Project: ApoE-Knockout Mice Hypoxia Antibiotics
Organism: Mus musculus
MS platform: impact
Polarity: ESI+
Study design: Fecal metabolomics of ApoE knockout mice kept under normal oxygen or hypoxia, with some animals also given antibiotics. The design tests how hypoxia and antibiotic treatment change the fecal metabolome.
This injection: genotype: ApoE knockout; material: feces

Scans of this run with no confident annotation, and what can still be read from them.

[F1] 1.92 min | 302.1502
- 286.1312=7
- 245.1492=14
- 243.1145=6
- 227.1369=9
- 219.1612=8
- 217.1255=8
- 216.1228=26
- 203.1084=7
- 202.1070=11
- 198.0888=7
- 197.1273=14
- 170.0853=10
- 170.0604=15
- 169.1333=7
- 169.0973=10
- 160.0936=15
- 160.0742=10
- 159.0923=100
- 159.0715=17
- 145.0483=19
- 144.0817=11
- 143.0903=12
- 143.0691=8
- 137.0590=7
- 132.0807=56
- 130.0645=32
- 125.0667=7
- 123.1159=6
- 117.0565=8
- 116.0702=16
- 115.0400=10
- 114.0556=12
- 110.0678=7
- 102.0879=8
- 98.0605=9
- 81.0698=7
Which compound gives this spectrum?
[M+H]+ of C16H19N3O3; probably trp-pro, NC(Cc1c[nH]c2ccccc12)C(=O)N1CCCC1C(=O)O or a near isomer.
Possible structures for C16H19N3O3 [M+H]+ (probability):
trp-pro, NC(Cc1c[nH]c2ccccc12)C(=O)N1CCCC1C(=O)O: 78%
none of these: 22%

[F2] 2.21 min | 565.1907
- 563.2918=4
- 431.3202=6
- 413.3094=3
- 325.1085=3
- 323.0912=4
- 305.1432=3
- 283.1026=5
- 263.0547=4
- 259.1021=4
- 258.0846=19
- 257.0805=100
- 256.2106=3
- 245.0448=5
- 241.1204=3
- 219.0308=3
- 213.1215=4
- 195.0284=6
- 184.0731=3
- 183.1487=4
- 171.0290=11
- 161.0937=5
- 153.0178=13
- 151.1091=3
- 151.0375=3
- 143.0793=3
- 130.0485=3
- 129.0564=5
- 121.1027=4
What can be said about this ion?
Likely formula C27H32O13 ([M+H]+, ion C27H33O13+).
Possible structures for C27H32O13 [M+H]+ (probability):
Pinocembrin 7-rhamnosylglucoside, CC1OC(OC2C(Oc3cc(O)c4c(c3)OC(c3ccccc3)CC4=O)OC(CO)C(O)C2O)C(O)C(O)C1O: 30%
CC1OC(OCC2OC(Oc3cc(O)c4c(c3)OC(c3ccccc3)CC4=O)C(O)C(O)C2O)C(O)C(O)C1O: 11%
CC1OC(OC2C(O)C(CO)OC(Oc3cc(O)c4c(c3)OC(c3ccccc3)CC4=O)C2O)C(O)C(O)C1O: 8%
CC1OC(OC2C(Oc3cc(O)c4c(c3)OC(c3ccc(O)cc3)CC4=O)OC(C)C(O)C2O)C(O)C(O)C1O: 3%
none of these: 48%

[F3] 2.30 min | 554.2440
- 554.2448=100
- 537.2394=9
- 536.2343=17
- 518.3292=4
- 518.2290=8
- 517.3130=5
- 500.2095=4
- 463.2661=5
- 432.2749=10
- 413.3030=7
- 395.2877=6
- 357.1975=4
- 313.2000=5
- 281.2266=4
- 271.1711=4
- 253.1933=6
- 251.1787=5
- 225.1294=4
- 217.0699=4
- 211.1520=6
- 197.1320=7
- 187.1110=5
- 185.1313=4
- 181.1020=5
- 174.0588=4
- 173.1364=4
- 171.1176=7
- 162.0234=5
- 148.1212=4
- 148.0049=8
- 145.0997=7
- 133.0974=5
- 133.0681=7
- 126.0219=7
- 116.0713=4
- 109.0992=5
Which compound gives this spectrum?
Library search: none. Tentative formulas, best first: C22H47NNaO7P2S+, score 0.12. Precursor loses H2O to 536.2343. Small ions: 171.1176 C13H15+, 116.0713 C5H10NO2+.
